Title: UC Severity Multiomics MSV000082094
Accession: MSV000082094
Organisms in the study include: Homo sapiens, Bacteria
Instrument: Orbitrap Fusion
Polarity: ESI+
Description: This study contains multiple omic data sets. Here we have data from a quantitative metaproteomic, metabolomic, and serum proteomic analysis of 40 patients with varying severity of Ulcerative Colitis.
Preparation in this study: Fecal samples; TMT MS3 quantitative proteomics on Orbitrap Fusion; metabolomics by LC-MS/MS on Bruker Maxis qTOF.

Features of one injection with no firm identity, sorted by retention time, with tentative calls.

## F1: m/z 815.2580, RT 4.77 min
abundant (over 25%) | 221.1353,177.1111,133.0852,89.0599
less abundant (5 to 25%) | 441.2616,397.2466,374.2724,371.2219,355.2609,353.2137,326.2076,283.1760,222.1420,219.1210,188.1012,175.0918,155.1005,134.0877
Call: By mass alone: 89.0599 C4H9O2+.

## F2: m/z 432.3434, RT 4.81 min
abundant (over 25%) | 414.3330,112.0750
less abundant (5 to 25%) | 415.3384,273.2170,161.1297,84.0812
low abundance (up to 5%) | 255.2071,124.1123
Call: The ion is C27H46NO3+. This scan alone may not settle the call.

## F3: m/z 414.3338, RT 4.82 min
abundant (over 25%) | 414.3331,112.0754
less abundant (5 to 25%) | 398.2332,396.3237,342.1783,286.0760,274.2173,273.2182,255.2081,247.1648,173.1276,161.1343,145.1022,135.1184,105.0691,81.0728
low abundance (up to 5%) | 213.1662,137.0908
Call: Mass differences fit H2O to 396.3237. By mass alone: 105.0691 C8H9+.

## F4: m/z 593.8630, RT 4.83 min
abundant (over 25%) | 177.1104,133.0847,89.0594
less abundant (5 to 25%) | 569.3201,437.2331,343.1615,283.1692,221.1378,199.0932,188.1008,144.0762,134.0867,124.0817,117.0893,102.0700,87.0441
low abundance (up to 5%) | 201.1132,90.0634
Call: By mass alone: 144.0762 C5H10N3O2+, 89.0594 C4H9O2+, 87.0441 C4H7O2+.

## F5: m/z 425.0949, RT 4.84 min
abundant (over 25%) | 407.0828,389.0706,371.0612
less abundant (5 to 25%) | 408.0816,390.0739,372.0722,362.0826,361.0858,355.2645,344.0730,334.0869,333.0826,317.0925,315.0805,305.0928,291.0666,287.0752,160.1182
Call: Best ion formula, uncertain: C21H17N2O8+. This scan alone may not settle the call.

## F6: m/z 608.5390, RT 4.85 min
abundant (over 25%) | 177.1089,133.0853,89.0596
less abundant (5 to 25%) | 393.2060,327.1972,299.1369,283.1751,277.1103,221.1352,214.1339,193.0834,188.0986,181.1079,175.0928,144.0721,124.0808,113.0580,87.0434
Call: By mass alone: 89.0596 C4H9O2+, 87.0434 C4H7O2+.

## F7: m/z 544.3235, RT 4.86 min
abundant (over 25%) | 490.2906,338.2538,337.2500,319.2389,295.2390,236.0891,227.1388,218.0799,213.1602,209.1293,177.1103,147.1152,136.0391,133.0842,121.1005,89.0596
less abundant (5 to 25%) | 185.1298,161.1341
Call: The ion is C31H46NO7+. This scan alone may not settle the call.

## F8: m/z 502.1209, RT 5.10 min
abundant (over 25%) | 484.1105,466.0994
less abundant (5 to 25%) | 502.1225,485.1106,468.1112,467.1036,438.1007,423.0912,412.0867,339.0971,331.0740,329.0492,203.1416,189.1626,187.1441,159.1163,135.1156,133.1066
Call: By mass alone: 159.1163 C12H15+. Ranked ion formulas (unconfirmed): C27H21FN3O4S+ 0.27.
